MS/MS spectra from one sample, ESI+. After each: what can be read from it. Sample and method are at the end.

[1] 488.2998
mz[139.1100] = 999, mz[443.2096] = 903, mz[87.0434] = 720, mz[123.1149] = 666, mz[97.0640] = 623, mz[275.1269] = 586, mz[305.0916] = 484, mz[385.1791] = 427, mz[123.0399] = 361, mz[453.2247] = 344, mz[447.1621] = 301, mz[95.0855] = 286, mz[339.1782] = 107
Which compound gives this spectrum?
By mass alone: 95.0855 C7H11+, 87.0434 C4H7O2+. Retention time: 171 s.

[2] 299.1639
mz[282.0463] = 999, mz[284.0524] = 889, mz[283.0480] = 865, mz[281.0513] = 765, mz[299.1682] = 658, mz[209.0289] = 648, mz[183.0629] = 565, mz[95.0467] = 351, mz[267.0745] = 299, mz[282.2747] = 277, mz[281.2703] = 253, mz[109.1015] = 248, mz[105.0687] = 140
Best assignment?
Ion formula C17H24NaO3+; adduct and structure open. Another ion of the same compound would help confirm this. Much of the strong signal is not assigned to this ion. Retention time: 180 s.

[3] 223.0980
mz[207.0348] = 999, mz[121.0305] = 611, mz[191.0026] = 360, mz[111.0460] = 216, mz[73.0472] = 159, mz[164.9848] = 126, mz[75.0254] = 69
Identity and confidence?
Tentative composition C12H15O4+. Another ion of the same compound would help confirm this. Much of the strong signal is not assigned to this ion. Retention time: 187 s.

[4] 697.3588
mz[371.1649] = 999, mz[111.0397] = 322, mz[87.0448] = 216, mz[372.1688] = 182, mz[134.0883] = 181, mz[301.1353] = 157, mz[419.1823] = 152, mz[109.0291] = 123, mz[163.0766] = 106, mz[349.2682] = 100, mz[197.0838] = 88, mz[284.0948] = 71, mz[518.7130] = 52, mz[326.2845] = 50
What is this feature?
By mass alone: 109.0291 C6H5O2+, 87.0448 C4H7O2+. Retention time: 188 s.

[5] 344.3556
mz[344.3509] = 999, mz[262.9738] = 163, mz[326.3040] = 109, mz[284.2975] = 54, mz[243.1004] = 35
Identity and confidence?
Tentative composition C21H46NO2+. Retention time: 196 s.

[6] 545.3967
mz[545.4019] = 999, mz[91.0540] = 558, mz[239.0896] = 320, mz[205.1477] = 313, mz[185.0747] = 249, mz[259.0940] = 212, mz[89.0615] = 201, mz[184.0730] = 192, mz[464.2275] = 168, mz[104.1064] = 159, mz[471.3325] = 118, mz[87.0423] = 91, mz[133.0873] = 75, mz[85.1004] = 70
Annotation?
By mass alone: 104.1064 C5H14NO+, 91.0540 C7H7+, 85.1004 C6H13+. Commonly read as 104.1064 (choline), 91.0540 (benzyl or tropylium), though other structures fit. Retention time: 201 s.

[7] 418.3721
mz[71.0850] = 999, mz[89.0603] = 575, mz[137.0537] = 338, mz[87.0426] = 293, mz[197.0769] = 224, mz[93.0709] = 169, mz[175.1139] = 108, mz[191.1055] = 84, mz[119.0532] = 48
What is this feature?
By mass alone: 89.0603 C4H9O2+, 71.0850 C5H11+. Commonly read as 89.0603 (polyethylene glycol unit), though other structures fit. Retention time: 273 s.

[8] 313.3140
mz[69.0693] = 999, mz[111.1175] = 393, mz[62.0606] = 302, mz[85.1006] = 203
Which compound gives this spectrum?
Tentative composition C20H41O2+. Retention time: 300 s.
Ranked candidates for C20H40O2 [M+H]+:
[3-methyl-3-(4,8,12-trimethyltridecyl)oxiran-2-yl]methanol, CC(C)CCCC(C)CCCC(C)CCCC1(C)OC1CO (0.15)
2-[(Z)-octadec-9-enoxy]ethanol, CCCCCCCCC=CCCCCCCCCOCCO (0.05)
not listed (0.80)
Peak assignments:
111.1175: C8H15+
85.1006: C6H13+
69.0693: C5H9+

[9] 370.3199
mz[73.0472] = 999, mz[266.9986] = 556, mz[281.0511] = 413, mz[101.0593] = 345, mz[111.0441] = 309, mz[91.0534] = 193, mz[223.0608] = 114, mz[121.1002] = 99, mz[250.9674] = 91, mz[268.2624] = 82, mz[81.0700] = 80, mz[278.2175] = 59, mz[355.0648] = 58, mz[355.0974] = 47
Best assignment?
By mass alone: 91.0534 C7H7+, 81.0700 C6H9+. Commonly read as 91.0534 (benzyl or tropylium), though other structures fit. Retention time: 303 s.

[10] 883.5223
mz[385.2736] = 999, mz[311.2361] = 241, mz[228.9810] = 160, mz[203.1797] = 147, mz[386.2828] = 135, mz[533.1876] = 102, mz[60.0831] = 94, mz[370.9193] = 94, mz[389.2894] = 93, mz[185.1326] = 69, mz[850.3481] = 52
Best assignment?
Tentative composition C47H78O13P+. The selected precursor is its M+2 isotope peak. Retention time: 306 s.

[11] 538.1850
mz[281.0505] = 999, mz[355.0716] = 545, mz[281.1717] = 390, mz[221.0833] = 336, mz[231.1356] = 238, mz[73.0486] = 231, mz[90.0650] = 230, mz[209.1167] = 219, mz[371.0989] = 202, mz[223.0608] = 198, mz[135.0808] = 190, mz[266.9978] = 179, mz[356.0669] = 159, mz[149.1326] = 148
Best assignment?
By mass alone: 149.1326 C11H17+, 135.0808 C9H11O+. Retention time: 318 s.

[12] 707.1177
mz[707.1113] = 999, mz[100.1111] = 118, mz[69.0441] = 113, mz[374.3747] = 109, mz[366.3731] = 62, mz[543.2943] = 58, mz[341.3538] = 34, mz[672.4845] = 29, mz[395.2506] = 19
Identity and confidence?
By mass alone: 100.1111 C6H14N+, 69.0441 C3H5N2+. Retention time: 346 s.

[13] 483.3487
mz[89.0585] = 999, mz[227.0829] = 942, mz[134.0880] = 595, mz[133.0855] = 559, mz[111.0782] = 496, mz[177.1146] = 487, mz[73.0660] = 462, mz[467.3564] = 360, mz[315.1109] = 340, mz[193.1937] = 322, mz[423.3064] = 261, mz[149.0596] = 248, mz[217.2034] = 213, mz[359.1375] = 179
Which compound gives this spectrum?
Tentative composition C29H48NaO4+. Another ion of the same compound would help confirm this. Retention time: 347 s.

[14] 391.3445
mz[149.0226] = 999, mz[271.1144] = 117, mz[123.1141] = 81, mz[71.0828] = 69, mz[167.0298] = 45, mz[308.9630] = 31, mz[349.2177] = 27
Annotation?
Tentative composition C22H47O5+. This spectrum alone may not be enough to confirm it. Retention time: 350 s.

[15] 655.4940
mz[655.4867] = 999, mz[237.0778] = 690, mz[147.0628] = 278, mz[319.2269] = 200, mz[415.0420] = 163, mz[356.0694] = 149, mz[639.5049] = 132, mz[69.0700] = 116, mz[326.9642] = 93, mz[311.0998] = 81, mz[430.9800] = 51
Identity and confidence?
Tentative composition C39H68NaO6+. Another ion of the same compound would help confirm this. Retention time: 351 s.

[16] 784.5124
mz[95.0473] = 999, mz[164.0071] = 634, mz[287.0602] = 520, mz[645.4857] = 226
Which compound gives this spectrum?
Tentative composition C42H75NO10P+. A better scan would help confirm this. Retention time: 356 s.

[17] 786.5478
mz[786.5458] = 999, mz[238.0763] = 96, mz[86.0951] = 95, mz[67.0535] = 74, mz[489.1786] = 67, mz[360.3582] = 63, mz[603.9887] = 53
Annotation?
Probably PC O-36:6, C44H78NO7P, as [M+Na]+. Another ion of the same compound would help confirm this. Retention time: 363 s.
Peak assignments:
786.5458: precursor
360.3582: C23H47NNa+
67.0535: C5H7+

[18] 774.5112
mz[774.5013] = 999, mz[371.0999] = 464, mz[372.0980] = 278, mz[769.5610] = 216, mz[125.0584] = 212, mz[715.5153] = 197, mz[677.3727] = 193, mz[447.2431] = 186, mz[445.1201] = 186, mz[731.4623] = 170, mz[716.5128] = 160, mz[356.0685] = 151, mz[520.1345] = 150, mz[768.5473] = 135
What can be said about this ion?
Tentative composition C44H73NO8P+. A better scan would help confirm this. Retention time: 379 s.

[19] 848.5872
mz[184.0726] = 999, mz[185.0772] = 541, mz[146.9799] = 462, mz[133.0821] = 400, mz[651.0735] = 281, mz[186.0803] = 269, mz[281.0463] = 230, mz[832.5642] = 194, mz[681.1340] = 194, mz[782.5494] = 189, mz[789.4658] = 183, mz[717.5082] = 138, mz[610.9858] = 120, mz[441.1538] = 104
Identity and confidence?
Ion C48H83NO9P+, likely [M+H]+ of C48H82NO9P; structure open. Retention time: 382 s.
Peak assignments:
832.5642: C48H81O9P+•
782.5494: C47H77NO6P+
184.0726: C5H15NO4P+
146.9799: C3HNO6+•

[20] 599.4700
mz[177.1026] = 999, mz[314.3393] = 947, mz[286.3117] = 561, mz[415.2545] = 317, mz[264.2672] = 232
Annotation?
Ion formula C36H64NaO5+; adduct and structure open. Another ion of the same compound would help confirm this. Retention time: 388 s.

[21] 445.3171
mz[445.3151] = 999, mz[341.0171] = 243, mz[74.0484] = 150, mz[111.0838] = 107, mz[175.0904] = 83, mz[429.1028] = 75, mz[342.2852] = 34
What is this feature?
Tentative composition C22H46NaO7+. Another ion of the same compound would help confirm this. Retention time: 400 s.

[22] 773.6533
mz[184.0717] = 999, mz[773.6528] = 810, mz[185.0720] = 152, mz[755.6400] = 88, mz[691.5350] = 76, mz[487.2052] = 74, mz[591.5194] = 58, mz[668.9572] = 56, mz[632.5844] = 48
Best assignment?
Ion formula C44H90N2O6P+; adduct and structure open. Retention time: 417 s.

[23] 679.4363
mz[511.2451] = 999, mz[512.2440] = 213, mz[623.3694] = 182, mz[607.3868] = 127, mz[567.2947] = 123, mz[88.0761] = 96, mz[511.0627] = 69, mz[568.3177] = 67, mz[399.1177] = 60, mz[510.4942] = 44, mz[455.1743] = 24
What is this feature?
Losses from the precursor: C4H8 to 623.3694. By mass alone: 88.0761 C4H10NO+. Retention time: 417 s.

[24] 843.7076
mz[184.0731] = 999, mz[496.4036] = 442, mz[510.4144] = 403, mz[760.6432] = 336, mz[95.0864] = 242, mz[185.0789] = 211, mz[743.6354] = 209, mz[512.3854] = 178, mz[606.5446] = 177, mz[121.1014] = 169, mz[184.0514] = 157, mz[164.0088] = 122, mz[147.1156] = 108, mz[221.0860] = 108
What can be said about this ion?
By mass alone: 121.1014 C9H13+, 95.0864 C7H11+. Retention time: 418 s.

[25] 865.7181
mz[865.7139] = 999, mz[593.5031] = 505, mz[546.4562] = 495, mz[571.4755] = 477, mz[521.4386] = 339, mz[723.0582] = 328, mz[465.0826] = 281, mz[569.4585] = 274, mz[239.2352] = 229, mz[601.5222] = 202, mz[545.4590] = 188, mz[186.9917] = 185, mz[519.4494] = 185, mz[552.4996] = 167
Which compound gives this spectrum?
Tentative composition C55H94NO6+. The selected precursor is its M+1 isotope peak. Retention time: 451 s.

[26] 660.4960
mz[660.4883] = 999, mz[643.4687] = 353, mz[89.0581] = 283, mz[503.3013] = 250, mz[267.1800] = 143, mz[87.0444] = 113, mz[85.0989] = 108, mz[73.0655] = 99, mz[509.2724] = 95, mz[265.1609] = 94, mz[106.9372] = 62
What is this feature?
By mass alone: 87.0444 C4H7O2+, 73.0655 C4H9O+. Formula candidates: C38H66N3O6+ (69% of fragment height). Retention time: 489 s.

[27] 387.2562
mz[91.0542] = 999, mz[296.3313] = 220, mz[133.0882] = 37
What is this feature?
Tentative composition C24H35O4+. Retention time: 517 s.
Peak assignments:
91.0542: C7H7+

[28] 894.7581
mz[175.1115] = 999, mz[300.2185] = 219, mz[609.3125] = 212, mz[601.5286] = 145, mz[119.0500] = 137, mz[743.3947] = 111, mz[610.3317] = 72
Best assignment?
Tentative composition C57H100NO6+. Retention time: 531 s.
Peak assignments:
300.2185: C16H30NO4+
175.1115: C12H15O+
119.0500: C8H7O+

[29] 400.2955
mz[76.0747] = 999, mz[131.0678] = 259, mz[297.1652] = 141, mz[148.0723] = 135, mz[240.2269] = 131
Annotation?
By mass alone: 76.0747 C3H10NO+. Retention time: 557 s.

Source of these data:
Acquired on: 6560 Q-TOF LC/MS
Study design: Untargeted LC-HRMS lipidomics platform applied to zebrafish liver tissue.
Run type: pooled QC
Dataset: Lipidomics of zebrafish liver tissues
Accession: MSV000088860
